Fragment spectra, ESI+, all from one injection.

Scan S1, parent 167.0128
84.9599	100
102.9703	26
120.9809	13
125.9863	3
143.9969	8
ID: Reads as inorganic or metal-containing ion. Retention time: 202 s.

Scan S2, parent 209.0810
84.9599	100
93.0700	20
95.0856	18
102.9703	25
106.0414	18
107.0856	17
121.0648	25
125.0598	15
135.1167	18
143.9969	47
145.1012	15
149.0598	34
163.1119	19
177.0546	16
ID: Composition C11H13O4+; not identified further. This scan alone may not settle the call. Much of the strong signal is not assigned to this ion. Retention time: 205 s.

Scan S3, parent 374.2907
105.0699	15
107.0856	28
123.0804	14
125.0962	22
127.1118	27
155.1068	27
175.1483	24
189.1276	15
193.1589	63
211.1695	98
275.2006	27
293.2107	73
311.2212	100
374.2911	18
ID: Ion formula probably C20H40NO5+. This scan alone may not settle the call. Retention time: 201 s.
Peaks: 374.2911 precursor | 311.2212 C18H31O4+ (loss of C2H9NO) | 293.2107 C18H29O3+ (loss of C2H11NO2) | 275.2006 C18H27O2+ (loss of C2H13NO3) | 211.1695 C13H23O2+ | 193.1589 C13H21O+ | 189.1276 C13H17O+ | 175.1483 C13H19+ | 155.1068 C9H15O2+ | 127.1118 C8H15O+ | 123.0804 C8H11O+ | 107.0856 C8H11+ | 105.0699 C8H9+

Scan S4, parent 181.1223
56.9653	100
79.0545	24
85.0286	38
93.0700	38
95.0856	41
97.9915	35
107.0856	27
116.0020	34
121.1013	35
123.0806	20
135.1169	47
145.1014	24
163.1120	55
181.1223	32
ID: Composition C11H17O2+; not identified further. Retention time: 202 s.
Peaks: 181.1223 precursor | 163.1120 C11H15O+ (loss of H2O) | 145.1014 C11H13+ (loss of 2 H2O) | 135.1169 C10H15+ (loss of CH2O2) | 123.0806 C8H11O+ (loss of C3H6O) | 107.0856 C8H11+ (loss of C3H6O2) | 95.0856 C7H11+ (loss of C4H6O2) | 93.0700 C7H9+ (loss of C4H8O2) | 85.0286 C4H5O2+ (loss of C7H12) | 79.0545 C6H7+

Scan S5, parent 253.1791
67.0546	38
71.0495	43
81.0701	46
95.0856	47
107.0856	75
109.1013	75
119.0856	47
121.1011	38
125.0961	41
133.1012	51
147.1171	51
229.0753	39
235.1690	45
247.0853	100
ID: C15H25O3+; most likely C15H24O3 as [M+H]+. No structure assigned. Retention time: 205 s.
Peaks: 235.1690 C15H23O2+ (loss of H2O) | 147.1171 C11H15+ | 119.0856 C9H11+ | 109.1013 C8H13+ | 107.0856 C8H11+ | 95.0856 C7H11+ | 81.0701 C6H9+ | 71.0495 C4H7O+ | 67.0546 C5H7+

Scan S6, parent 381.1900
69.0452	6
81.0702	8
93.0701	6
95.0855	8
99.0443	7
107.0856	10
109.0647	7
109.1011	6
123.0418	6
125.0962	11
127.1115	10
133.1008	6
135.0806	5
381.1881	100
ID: Ion formula probably C18H30NaO7+. Another ion of the same compound would help confirm this. Retention time: 204 s.
Peaks: 381.1881 precursor | 135.0806 C9H11O+ | 127.1115 C8H15O+ | 123.0418 C5H8NaO2+ | 109.1011 C8H13+ | 109.0647 C7H9O+ | 107.0856 C8H11+ | 99.0443 C5H7O2+ | 95.0855 C7H11+ | 93.0701 C7H9+ | 81.0702 C6H9+

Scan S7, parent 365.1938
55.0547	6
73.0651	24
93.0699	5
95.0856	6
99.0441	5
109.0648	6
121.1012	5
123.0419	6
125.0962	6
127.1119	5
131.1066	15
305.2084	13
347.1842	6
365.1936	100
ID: Losses from the precursor: H2O to 347.1842. Ranked ion formulas (unconfirmed): C18H30NaO6+ 0.56; C15H29N2O8+ 0.18. If right, neutral C18H30O6, [M+Na]+. Assuming C18H30NaO6+: fragment formulas: 347.1842 C18H28NaO5+, 131.1066 C7H15O2+, 127.1119 C8H15O+, 123.0419 C5H8NaO2+, 109.0648 C7H9O+, 99.0441 C5H7O2+, 95.0856 C7H11+, 93.0699 C7H9+, 73.0651 C4H9O+, 55.0547 C4H7+. Retention time: 204 s.

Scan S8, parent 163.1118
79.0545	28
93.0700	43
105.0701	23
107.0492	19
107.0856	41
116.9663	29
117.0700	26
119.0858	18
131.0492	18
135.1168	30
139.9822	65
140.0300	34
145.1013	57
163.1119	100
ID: Composition C11H15O+; not identified further. Retention time: 202 s.
Peaks: 163.1119 precursor | 145.1013 C11H13+ (loss of H2O) | 135.1168 C10H15+ (loss of CO) | 119.0858 C9H11+ (loss of C2H4O) | 117.0700 C9H9+ (loss of C2H6O) | 107.0856 C8H11+ (loss of C3H4O) | 107.0492 C7H7O+ (loss of C4H8) | 105.0701 C8H9+ (loss of C3H6O) | 93.0700 C7H9+ (loss of C4H6O) | 79.0545 C6H7+ (loss of C5H8O)

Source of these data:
Organism: Homo sapiens
MS platform: Q Exactive
Clinical group: healthy
Extract: ethanol-water (9:1)
Method: C18 positive ESI, Q Exactive
Material: nasal cavity
Data set: Amerindians UrbanizationGradient
